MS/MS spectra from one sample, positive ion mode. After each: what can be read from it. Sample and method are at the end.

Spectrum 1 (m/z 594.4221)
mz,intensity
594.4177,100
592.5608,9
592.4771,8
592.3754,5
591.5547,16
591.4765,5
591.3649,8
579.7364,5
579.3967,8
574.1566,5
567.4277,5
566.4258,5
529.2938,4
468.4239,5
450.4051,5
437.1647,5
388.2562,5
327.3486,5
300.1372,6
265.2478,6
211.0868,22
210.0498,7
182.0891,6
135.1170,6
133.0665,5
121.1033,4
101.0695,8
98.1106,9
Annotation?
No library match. No confident formula. Losses from the precursor: CO to 566.4258. Fragments with one fitting formula: 135.1170 C10H15+. Observed at 630 s.

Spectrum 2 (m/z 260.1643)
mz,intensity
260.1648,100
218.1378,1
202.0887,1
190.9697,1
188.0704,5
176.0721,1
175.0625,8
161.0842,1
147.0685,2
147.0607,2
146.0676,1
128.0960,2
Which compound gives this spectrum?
Ion formula probably C16H22NO2+. This scan alone may not settle the call. Observed at 622 s.
Peak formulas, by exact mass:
  m/z 147.0685 C9H9NO+•
  m/z 161.0842 C10H11NO+•
  m/z 175.0625 C10H9NO2+•
  m/z 188.0704 C11H10NO2+ (loss of C5H12)
  m/z 260.1648 C16H22NO2+ (precursor)
Ranked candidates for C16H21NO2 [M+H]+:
  2-heptyl-3-hydroxy-4(1H)-Quinolone, CCCCCCCc1nc2ccccc2c(O)c1O 0.20
  none of these 0.80

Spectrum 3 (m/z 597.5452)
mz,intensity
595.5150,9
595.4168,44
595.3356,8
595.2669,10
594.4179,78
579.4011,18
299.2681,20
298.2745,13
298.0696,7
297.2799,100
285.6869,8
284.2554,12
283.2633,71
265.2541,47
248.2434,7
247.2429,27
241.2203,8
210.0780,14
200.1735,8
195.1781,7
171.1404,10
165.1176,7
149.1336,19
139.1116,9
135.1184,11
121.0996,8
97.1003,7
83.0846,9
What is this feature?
The ion is C37H73O5+. Observed at 621 s.

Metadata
Organism: Homo sapiens
Instrument: maXis impact HD
Study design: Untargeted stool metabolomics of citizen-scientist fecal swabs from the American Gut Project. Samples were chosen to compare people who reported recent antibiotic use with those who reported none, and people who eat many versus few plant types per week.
Run details: extract: 90% ethanol-water; method: reverse-phase C18 LC-MS, maXis Impact HD qTOF; material: stool (fecal swab)
Dataset: American Gut Phase 1 - Metabolomics
Keywords: human, stool, fecal, metabolome
